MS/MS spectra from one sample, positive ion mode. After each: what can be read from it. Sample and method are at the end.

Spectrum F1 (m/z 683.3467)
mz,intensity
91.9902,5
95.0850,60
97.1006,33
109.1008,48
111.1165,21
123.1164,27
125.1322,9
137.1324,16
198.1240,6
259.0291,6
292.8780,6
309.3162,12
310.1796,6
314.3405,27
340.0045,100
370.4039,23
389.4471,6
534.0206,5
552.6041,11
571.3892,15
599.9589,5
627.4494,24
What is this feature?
By mass alone: 137.1324 C10H17+, 125.1322 C9H17+, 123.1164 C9H15+, 111.1165 C8H15+, 109.1008 C8H13+, 97.1006 C7H13+, 95.0850 C7H11+. Formula: undetermined. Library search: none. tR 3503 s.

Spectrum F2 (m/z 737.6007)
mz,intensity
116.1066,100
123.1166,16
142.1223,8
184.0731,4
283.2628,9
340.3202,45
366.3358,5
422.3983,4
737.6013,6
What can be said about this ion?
By mass alone: 142.1223 C8H16NO+, 123.1166 C9H15+, 116.1066 C6H14NO+. Formula: undetermined. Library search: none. tR 3505 s.

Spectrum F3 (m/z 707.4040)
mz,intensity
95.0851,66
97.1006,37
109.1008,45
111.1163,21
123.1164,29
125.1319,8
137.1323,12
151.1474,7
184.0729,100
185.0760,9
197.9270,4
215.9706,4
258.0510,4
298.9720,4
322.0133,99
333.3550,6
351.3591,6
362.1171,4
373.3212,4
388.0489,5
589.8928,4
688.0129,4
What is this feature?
By mass alone: 151.1474 C11H19+, 137.1323 C10H17+, 125.1319 C9H17+, 123.1164 C9H15+, 111.1163 C8H15+, 109.1008 C8H13+, 97.1006 C7H13+, 95.0851 C7H11+. Formula: undetermined. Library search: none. tR 3518 s.

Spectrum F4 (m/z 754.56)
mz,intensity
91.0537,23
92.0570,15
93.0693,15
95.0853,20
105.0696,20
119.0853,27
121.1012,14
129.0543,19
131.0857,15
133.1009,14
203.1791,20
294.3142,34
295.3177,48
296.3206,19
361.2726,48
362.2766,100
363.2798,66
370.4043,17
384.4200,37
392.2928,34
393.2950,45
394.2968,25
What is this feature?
By mass alone: 133.1009 C10H13+, 131.0857 C10H11+, 129.0543 C6H9O3+, 121.1012 C9H13+, 119.0853 C9H11+, 105.0696 C8H9+, 95.0853 C7H11+, 93.0693 C7H9+, 91.0537 C7H7+. Possible markers: 91.0537 (benzyl or tropylium). Formula: undetermined. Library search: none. tR 3522 s.

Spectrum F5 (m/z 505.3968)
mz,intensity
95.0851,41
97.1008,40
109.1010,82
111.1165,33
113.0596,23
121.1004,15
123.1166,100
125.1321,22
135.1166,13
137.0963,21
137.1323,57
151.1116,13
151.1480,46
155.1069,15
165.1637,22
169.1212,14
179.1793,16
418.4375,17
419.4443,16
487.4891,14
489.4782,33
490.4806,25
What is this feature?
By mass alone: 165.1637 C12H21+, 155.1069 C9H15O2+, 151.1480 C11H19+, 151.1116 C10H15O+, 137.1323 C10H17+, 137.0963 C9H13O+, 135.1166 C10H15+, 125.1321 C9H17+, 123.1166 C9H15+, 121.1004 C9H13+, 113.0596 C6H9O2+, 111.1165 C8H15+, 109.1010 C8H13+, 97.1008 C7H13+, 95.0851 C7H11+. Formula: undetermined. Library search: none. tR 3544 s.

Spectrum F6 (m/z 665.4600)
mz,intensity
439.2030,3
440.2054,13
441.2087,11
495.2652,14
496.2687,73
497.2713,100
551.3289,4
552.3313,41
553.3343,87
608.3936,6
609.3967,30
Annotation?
Tentative composition C42H64O4P+. The selected precursor is its M+2 isotope peak. tR 3547 s.

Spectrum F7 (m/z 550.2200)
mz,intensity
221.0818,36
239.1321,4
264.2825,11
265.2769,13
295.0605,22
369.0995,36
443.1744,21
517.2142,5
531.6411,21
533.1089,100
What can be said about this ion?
Likely siloxane background ion. This scan alone may not settle the call. Confidence 0.93. tR 3556 s.

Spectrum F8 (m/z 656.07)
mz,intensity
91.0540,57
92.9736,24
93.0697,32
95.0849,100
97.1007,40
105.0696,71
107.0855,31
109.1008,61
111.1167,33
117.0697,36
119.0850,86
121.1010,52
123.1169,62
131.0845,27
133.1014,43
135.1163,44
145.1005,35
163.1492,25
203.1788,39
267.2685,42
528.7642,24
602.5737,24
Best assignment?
By mass alone: 145.1005 C11H13+, 135.1163 C10H15+, 133.1014 C10H13+, 131.0845 C10H11+, 123.1169 C9H15+, 121.1010 C9H13+, 119.0850 C9H11+, 117.0697 C9H9+, 111.1167 C8H15+, 109.1008 C8H13+, 107.0855 C8H11+, 105.0696 C8H9+, 97.1007 C7H13+, 95.0849 C7H11+, 93.0697 C7H9+, 91.0540 C7H7+. Possible markers: 91.0540 (benzyl or tropylium). Formula: undetermined. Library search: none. tR 3570 s.

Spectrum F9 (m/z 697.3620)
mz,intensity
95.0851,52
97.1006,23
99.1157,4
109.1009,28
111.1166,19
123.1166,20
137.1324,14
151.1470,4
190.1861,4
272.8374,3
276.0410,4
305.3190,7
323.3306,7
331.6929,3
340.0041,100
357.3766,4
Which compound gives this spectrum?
By mass alone: 137.1324 C10H17+, 123.1166 C9H15+, 111.1166 C8H15+, 109.1009 C8H13+, 97.1006 C7H13+, 95.0851 C7H11+. Formula: undetermined. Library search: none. tR 3581 s.

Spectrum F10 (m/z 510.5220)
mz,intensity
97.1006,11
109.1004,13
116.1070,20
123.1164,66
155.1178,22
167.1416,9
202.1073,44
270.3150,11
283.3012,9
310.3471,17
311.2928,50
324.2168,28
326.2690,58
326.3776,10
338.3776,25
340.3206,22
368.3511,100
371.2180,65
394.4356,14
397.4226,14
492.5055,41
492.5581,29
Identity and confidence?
By mass alone: 155.1178 C8H15N2O+, 123.1164 C9H15+, 116.1070 C6H14NO+, 109.1004 C8H13+, 97.1006 C7H13+. Formula: undetermined. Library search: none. tR 3604 s.

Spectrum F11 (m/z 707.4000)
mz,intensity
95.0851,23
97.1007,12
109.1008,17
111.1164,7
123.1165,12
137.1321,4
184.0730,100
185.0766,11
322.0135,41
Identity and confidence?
By mass alone: 123.1165 C9H15+, 111.1164 C8H15+, 109.1008 C8H13+, 97.1007 C7H13+, 95.0851 C7H11+. Formula: undetermined. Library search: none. tR 3608 s.

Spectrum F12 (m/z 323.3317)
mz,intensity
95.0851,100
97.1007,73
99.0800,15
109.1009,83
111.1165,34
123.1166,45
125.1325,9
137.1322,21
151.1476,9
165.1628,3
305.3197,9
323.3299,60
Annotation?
By mass alone: 151.1476 C11H19+, 137.1322 C10H17+, 125.1325 C9H17+, 123.1166 C9H15+, 111.1165 C8H15+, 109.1009 C8H13+, 99.0800 C6H11O+, 97.1007 C7H13+, 95.0851 C7H11+. Formula: undetermined. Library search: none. tR 3613 s.

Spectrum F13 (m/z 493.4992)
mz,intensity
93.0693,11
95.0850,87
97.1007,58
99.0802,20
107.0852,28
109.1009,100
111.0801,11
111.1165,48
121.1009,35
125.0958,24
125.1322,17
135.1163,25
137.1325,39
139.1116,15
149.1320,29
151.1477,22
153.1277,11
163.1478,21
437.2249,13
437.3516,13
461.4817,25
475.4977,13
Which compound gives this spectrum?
By mass alone: 163.1478 C12H19+, 153.1277 C10H17O+, 151.1477 C11H19+, 149.1320 C11H17+, 139.1116 C9H15O+, 137.1325 C10H17+, 135.1163 C10H15+, 125.1322 C9H17+, 125.0958 C8H13O+, 121.1009 C9H13+, 111.1165 C8H15+, 111.0801 C7H11O+, 109.1009 C8H13+, 107.0852 C8H11+, 99.0802 C6H11O+, 97.1007 C7H13+, 95.0850 C7H11+, 93.0693 C7H9+. Formula: undetermined. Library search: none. tR 3616 s.

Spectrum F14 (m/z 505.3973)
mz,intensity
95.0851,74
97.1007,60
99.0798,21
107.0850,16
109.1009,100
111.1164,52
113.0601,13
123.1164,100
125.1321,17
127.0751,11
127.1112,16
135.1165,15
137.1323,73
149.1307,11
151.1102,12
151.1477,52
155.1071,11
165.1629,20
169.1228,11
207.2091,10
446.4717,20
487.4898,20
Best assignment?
By mass alone: 165.1629 C12H21+, 151.1477 C11H19+, 137.1323 C10H17+, 135.1165 C10H15+, 127.0751 C7H11O2+, 125.1321 C9H17+, 123.1164 C9H15+, 113.0601 C6H9O2+, 111.1164 C8H15+, 109.1009 C8H13+, 107.0850 C8H11+, 97.1007 C7H13+, 95.0851 C7H11+. Formula: undetermined. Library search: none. tR 3631 s.

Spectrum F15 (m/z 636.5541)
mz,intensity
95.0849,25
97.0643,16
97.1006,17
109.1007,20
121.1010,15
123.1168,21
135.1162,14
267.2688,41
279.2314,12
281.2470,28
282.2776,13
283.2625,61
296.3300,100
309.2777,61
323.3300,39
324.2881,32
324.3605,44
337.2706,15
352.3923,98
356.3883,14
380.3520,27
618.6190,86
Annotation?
By mass alone: 135.1162 C10H15+, 123.1168 C9H15+, 121.1010 C9H13+, 109.1007 C8H13+, 97.1006 C7H13+, 95.0849 C7H11+. Formula: undetermined. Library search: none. tR 3632 s.

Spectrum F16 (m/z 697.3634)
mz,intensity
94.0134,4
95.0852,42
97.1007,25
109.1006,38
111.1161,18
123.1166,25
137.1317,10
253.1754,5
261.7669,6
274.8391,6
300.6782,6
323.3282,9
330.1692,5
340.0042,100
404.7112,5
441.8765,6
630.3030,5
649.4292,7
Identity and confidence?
By mass alone: 137.1317 C10H17+, 123.1166 C9H15+, 111.1161 C8H15+, 109.1006 C8H13+, 97.1007 C7H13+, 95.0852 C7H11+. Formula: undetermined. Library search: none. tR 3642 s.

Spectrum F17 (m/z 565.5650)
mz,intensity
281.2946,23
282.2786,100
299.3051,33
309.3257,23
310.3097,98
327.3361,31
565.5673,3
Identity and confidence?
Formula: undetermined. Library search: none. tR 3664 s.

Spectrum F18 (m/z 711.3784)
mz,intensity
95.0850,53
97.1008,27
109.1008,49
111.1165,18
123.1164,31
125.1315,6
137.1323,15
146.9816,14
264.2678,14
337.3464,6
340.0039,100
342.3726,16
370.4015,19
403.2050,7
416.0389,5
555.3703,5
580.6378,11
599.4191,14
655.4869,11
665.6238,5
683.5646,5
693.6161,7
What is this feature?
By mass alone: 137.1323 C10H17+, 125.1315 C9H17+, 123.1164 C9H15+, 111.1165 C8H15+, 109.1008 C8H13+, 97.1008 C7H13+, 95.0850 C7H11+. Formula: undetermined. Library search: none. tR 3684 s.

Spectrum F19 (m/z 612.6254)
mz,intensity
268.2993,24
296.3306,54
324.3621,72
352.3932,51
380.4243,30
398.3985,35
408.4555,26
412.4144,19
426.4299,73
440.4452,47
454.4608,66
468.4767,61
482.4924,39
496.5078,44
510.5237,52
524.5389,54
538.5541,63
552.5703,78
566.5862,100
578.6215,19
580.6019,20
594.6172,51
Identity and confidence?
Formula: undetermined. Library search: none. tR 3692 s.

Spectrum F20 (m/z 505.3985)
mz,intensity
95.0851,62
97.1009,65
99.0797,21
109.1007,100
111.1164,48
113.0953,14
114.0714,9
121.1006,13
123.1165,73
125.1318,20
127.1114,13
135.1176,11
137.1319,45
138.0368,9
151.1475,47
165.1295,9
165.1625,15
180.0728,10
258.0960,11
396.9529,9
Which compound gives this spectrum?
By mass alone: 151.1475 C11H19+, 137.1319 C10H17+, 127.1114 C8H15O+, 125.1318 C9H17+, 123.1165 C9H15+, 121.1006 C9H13+, 111.1164 C8H15+, 109.1007 C8H13+, 97.1009 C7H13+, 95.0851 C7H11+. Formula: undetermined. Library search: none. tR 3696 s.

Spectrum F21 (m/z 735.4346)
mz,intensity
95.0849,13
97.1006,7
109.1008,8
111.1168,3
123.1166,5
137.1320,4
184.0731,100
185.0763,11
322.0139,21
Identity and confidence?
By mass alone: 123.1166 C9H15+, 109.1008 C8H13+, 97.1006 C7H13+, 95.0849 C7H11+. Formula: undetermined. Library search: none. tR 3701 s.

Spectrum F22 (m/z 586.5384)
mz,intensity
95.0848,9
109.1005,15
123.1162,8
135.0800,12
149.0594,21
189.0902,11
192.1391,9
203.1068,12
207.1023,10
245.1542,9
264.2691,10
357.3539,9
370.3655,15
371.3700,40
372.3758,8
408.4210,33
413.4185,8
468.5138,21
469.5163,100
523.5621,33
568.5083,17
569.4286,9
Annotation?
By mass alone: 135.0800 C9H11O+, 123.1162 C9H15+, 109.1005 C8H13+, 95.0848 C7H11+. Formula: undetermined. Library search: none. tR 3703 s.

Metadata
Organism or sample type: Homo sapiens
Mass spectrometer: LTQ Orbitrap Velos
Material: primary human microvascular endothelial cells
Extract: MPLEx chloroform phase (lipids)
Treatment: icMERS-CoV infection
Time: 36 h
Method: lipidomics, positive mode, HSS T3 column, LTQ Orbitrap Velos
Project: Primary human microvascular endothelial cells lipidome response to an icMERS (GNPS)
